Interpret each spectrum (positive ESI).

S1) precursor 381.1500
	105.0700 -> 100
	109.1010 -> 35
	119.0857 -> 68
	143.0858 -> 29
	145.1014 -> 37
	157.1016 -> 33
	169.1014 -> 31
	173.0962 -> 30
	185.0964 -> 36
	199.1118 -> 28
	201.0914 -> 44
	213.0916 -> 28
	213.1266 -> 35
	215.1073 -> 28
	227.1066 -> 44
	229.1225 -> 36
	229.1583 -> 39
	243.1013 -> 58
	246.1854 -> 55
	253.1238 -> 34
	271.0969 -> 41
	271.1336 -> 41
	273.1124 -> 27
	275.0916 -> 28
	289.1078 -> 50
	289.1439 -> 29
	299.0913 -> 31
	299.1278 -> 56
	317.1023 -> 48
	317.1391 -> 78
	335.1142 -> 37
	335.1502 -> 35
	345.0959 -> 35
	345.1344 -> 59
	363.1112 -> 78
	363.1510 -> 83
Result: Probably not a sample metabolite as such: calcium adduct ion, CaC14H31NO6S+. tR 3.7 min.

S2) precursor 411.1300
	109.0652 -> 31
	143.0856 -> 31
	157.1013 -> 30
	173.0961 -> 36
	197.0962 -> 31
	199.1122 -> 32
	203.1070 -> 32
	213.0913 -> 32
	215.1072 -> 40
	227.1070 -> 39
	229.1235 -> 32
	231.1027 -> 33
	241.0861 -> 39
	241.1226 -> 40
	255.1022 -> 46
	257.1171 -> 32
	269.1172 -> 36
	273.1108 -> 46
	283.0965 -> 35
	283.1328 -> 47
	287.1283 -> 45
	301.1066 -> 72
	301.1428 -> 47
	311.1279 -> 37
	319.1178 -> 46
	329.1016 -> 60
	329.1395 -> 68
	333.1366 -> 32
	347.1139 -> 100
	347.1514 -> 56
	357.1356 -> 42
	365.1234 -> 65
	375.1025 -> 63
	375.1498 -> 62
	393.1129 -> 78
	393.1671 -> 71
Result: C19H23O10+; most likely C19H22O10 as [M+H]+. No structure assigned. tR 3.7 min.
Peak formulas, by exact mass: 109.0652 = C7H9O+; 143.0856 = C11H11+; 173.0961 = C12H13O+; 197.0962 = C14H13O+; 199.1122 = C14H15O+; 203.1070 = C13H15O2+; 213.0913 = C14H13O2+; 215.1072 = C14H15O2+; 227.1070 = C15H15O2+; 229.1235 = C15H17O2+; 231.1027 = C14H15O3+; 241.0861 = C15H13O3+; 241.1226 = C16H17O2+; 255.1022 = C16H15O3+; 257.1171 = C16H17O3+; 269.1172 = C17H17O3+; 283.0965 = C17H15O4+; 287.1283 = C17H19O4+; 301.1066 = C17H17O5+; 319.1178 = C17H19O6+; 329.1016 = C18H17O6+; 347.1139 = C18H19O7+; 365.1234 = C18H21O8+

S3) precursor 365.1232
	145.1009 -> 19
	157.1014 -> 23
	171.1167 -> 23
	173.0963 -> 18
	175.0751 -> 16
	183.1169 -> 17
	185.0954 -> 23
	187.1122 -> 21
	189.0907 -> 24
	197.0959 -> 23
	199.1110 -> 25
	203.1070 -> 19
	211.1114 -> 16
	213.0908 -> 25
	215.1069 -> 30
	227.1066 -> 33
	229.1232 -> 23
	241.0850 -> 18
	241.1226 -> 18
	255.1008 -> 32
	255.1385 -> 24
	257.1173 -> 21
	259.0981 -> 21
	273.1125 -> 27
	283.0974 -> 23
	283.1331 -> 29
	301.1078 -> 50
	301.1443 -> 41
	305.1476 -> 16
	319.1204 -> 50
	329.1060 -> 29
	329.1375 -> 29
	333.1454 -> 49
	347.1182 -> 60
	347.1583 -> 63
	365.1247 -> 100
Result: Ion formula probably C18H21O8+. tR 3.7 min.
Peak formulas, by exact mass: 171.1167 = C13H15+; 173.0963 = C12H13O+; 175.0751 = C11H11O2+; 183.1169 = C14H15+; 185.0954 = C13H13O+; 187.1122 = C13H15O+; 189.0907 = C12H13O2+; 197.0959 = C14H13O+; 199.1110 = C14H15O+; 203.1070 = C13H15O2+; 211.1114 = C15H15O+; 213.0908 = C14H13O2+; 215.1069 = C14H15O2+; 227.1066 = C15H15O2+; 229.1232 = C15H17O2+; 241.1226 = C16H17O2+; 255.1008 = C16H15O3+; 257.1173 = C16H17O3+; 273.1125 = C16H17O4+; 283.0974 = C17H15O4+; 301.1078 = C17H17O5+; 365.1247 = C18H21O8+ precursor

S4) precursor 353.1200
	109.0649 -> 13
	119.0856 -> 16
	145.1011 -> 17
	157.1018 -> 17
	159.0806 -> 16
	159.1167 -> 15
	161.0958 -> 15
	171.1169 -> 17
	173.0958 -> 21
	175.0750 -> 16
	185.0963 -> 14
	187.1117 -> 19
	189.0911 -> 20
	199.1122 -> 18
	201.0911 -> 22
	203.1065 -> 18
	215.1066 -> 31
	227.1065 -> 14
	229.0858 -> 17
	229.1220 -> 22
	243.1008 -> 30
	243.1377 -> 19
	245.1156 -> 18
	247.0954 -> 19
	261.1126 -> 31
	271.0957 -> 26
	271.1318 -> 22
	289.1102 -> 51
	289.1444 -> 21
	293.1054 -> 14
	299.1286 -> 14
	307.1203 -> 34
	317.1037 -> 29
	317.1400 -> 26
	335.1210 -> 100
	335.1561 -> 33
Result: Probably not a sample metabolite as such: calcium adduct ion, CaC15H25N2O3S+. tR 3.7 min.

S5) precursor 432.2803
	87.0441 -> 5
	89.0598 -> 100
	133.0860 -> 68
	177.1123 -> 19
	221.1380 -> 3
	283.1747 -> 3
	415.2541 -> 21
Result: [M+NH4]+ of C18H38O10, probably Nonaethylene glycol, OCCOCCOCCOCCOCCOCCOCCOCCOCCO. Likely class: Organooxygen compounds. tR 3.8 min.
Candidates for C18H38O10 [M+NH4]+, with the chance of each: Nonaethylene glycol, OCCOCCOCCOCCOCCOCCOCCOCCOCCO: 0.88; something else: 0.12
Peak formulas, by exact mass: 87.0441 = C4H7O2+; 89.0598 = C4H9O2+ (piece *CCOCCO); 177.1123 = C8H17O4+ (piece *CCOCCOCCOCCO); 415.2541 = C18H39O10+

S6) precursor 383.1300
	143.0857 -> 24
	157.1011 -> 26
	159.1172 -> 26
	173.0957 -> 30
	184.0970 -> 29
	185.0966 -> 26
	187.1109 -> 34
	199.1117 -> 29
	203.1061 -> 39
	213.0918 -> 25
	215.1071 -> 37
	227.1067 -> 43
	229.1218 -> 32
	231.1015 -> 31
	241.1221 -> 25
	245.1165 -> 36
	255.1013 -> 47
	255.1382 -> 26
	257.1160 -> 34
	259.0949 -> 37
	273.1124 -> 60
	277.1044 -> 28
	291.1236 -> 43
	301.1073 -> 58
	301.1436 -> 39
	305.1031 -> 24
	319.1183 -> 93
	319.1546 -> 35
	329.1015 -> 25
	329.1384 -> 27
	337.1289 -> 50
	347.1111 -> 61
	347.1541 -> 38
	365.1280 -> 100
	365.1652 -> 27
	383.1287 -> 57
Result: Probably not a sample metabolite as such: calcium adduct ion, CaC18H28O4Cl+. tR 3.8 min.

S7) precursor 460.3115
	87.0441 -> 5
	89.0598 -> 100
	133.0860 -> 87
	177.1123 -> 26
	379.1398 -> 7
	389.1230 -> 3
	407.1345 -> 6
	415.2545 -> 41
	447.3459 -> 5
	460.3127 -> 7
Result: [M+NH4]+ of C20H42O10; best candidate, uncertain: PEG-10EO, CCOCCOCCOCCOCCOCCOCCOCCOCCOCCO. Likely class: Organooxygen compounds. tR 3.8 min.
Candidates for C20H42O10 [M+NH4]+, with the chance of each: PEG-10EO, CCOCCOCCOCCOCCOCCOCCOCCOCCOCCO: 0.52; something else: 0.48
Peak formulas, by exact mass: 87.0441 = C4H7O2+; 89.0598 = C4H9O2+; 177.1123 = C8H17O4+; 415.2545 = C18H39O10+; 460.3127 = C20H46NO10+ precursor

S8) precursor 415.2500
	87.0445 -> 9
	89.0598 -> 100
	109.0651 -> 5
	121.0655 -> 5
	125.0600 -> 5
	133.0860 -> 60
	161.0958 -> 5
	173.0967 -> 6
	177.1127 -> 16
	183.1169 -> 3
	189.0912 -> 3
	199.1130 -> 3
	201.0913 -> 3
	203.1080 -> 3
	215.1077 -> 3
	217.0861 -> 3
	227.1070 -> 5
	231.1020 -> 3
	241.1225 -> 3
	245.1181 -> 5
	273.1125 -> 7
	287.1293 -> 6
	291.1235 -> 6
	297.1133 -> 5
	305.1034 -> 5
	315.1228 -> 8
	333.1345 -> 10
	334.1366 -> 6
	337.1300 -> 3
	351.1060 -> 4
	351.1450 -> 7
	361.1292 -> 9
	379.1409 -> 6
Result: Fragments with one fitting formula: 89.0598 C4H9O2+, 87.0445 C4H7O2+. Commonly read as 89.0598 (polyethylene glycol unit), though other structures fit. tR 3.8 min.

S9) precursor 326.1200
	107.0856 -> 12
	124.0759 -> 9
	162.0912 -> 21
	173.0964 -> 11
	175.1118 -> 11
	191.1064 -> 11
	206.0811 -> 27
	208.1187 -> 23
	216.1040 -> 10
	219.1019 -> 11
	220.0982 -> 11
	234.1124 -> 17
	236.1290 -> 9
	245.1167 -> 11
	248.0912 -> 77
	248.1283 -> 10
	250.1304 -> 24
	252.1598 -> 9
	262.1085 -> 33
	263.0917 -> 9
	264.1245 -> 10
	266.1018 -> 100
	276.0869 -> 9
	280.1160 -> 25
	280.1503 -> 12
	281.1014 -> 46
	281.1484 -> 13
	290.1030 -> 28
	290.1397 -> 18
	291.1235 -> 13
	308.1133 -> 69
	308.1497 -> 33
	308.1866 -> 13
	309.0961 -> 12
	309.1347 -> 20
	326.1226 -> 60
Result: Precursor loses CH2O2 to 280.1160. Fragments with one fitting formula: 124.0759 C7H10NO+, 107.0856 C8H11+. tR 3.8 min.

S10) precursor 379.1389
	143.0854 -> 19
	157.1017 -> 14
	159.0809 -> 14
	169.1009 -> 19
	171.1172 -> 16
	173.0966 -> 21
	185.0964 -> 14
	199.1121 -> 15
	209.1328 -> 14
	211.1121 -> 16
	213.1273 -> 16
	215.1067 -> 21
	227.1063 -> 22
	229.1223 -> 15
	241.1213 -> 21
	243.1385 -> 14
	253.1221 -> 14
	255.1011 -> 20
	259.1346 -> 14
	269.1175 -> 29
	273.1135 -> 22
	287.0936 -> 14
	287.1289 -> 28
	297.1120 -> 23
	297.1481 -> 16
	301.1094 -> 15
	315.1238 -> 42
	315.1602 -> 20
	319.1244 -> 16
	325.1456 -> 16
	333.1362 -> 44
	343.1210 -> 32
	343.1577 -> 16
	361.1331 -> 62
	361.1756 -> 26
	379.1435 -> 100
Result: Precursor loses CH2O2 + H2O to 315.1238. Fragments with one fitting formula: 171.1172 C13H15+, 169.1009 C13H13+, 143.0854 C11H11+. tR 3.9 min.

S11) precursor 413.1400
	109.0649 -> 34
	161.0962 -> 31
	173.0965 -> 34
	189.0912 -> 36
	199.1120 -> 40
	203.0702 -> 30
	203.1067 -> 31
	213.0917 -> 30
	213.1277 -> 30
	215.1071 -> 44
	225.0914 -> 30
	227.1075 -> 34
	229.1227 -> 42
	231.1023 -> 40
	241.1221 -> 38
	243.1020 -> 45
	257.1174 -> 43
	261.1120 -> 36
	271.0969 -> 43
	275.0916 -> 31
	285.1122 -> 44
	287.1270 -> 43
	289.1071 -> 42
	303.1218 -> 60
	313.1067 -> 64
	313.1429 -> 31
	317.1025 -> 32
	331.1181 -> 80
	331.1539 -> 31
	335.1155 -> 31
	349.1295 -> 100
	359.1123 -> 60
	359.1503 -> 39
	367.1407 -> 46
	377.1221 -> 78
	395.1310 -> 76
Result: Probably not a sample metabolite as such: calcium adduct ion, CaC14H31NO8S+. A better scan would help confirm this. tR 3.9 min.

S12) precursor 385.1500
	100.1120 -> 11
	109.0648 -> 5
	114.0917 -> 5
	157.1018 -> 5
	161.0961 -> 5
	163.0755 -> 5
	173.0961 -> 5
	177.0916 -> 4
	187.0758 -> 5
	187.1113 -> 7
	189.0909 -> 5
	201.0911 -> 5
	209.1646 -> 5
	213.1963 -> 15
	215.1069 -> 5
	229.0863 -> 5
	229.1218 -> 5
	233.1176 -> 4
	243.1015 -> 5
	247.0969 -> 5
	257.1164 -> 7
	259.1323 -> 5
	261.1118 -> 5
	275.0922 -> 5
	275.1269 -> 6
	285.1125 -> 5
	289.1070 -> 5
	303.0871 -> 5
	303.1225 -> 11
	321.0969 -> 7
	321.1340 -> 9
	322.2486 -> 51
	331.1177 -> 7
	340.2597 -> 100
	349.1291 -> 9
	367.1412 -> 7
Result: Probably not a sample metabolite as such: calcium adduct ion, CaC12H29N2O9+. tR 3.9 min.

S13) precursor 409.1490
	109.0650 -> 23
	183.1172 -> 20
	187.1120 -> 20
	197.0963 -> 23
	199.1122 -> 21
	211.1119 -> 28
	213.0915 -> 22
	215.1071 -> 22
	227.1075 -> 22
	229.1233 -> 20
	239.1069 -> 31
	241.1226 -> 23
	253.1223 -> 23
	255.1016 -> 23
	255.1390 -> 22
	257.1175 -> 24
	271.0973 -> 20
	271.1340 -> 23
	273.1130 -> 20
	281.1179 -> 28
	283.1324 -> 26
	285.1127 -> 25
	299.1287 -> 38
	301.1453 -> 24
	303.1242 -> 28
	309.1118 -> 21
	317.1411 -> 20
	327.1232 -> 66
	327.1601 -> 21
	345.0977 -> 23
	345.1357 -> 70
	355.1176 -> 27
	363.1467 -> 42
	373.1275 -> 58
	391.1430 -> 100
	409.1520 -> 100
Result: Composition C20H25O9+; not identified further. tR 3.9 min.
Peak formulas, by exact mass: 109.0650 = C7H9O+; 183.1172 = C14H15+; 187.1120 = C13H15O+; 197.0963 = C14H13O+; 199.1122 = C14H15O+; 211.1119 = C15H15O+; 213.0915 = C14H13O2+; 215.1071 = C14H15O2+; 227.1075 = C15H15O2+; 229.1233 = C15H17O2+; 239.1069 = C16H15O2+; 241.1226 = C16H17O2+; 253.1223 = C17H17O2+; 255.1016 = C16H15O3+; 255.1390 = C17H19O2+; 257.1175 = C16H17O3+; 271.0973 = C16H15O4+; 271.1340 = C17H19O3+; 273.1130 = C16H17O4+; 281.1179 = C18H17O3+; 283.1324 = C18H19O3+; 285.1127 = C17H17O4+; 299.1287 = C18H19O4+; 309.1118 = C19H17O4+; 327.1232 = C19H19O5+; 345.0977 = C18H17O7+; 355.1176 = C20H19O6+; 373.1275 = C20H21O7+; 409.1520 = C20H25O9+ precursor

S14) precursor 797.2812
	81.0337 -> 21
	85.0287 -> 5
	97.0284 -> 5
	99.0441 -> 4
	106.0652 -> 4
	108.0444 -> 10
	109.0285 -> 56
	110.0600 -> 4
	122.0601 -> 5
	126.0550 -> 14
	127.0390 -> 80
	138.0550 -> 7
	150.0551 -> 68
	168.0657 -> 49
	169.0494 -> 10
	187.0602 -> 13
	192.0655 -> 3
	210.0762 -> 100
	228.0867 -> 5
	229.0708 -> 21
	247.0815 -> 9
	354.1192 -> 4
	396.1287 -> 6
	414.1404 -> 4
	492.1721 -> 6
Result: Ion formula probably C32H49N2O21+. tR 3.9 min.
Peak formulas, by exact mass: 81.0337 = C5H5O+; 85.0287 = C4H5O2+; 97.0284 = C5H5O2+; 99.0441 = C5H7O2+; 106.0652 = C7H8N+; 108.0444 = C6H6NO+; 109.0285 = C6H5O2+; 122.0601 = C7H8NO+; 126.0550 = C6H8NO2+; 127.0390 = C6H7O3+; 138.0550 = C7H8NO2+; 150.0551 = C8H8NO2+; 168.0657 = C8H10NO3+; 169.0494 = C8H9O4+; 187.0602 = C8H11O5+; 210.0762 = C10H12NO4+; 228.0867 = C10H14NO5+; 229.0708 = C10H13O6+; 247.0815 = C10H15O7+; 354.1192 = C16H20NO8+; 396.1287 = C18H22NO9+; 492.1721 = C20H30NO13+

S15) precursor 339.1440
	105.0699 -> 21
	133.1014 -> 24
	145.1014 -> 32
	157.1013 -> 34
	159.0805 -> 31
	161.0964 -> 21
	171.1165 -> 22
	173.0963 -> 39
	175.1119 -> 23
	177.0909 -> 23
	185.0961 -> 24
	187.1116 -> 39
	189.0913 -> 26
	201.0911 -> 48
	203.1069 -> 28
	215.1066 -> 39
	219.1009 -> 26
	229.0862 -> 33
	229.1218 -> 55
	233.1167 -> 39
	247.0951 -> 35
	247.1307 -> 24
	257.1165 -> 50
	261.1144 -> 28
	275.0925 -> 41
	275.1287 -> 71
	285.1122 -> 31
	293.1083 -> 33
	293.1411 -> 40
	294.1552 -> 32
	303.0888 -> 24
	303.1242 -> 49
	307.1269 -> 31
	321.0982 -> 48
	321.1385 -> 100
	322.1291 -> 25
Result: Precursor loses 2 H2O to 303.1242, 3 H2O to 285.1122, CH2O2 + H2O to 275.1287, C6H12O6 to 159.0805. Fragments with one fitting formula: 171.1165 C13H15+, 105.0699 C8H9+. tR 4.0 min.

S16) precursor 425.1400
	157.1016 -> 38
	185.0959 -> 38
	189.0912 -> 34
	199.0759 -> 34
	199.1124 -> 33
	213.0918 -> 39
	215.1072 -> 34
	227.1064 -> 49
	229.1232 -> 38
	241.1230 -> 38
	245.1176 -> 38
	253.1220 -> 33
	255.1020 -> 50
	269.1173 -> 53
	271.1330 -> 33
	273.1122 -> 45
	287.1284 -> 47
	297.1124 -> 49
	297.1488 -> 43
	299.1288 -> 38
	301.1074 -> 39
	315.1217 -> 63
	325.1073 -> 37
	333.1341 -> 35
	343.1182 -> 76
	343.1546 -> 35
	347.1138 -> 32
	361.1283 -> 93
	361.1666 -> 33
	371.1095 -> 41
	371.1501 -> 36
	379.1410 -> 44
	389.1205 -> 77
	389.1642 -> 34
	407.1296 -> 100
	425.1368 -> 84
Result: Probably not a sample metabolite as such: calcium adduct ion, CaC15H31NO8S+. A better scan would help confirm this. tR 4.0 min.

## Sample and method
Source given for the study: environmental samples
Instrument: Q Exactive
Study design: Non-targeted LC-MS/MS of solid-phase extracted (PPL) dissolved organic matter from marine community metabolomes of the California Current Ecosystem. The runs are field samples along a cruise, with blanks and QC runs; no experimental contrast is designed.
Run details: extract: PPL solid-phase extraction, methanol elution; method: C18 reverse phase, positive ESI, Q Exactive; latitude and longitude as deposited: 34.85 N, 121.54 W; material: seawater dissolved organic matter
Title: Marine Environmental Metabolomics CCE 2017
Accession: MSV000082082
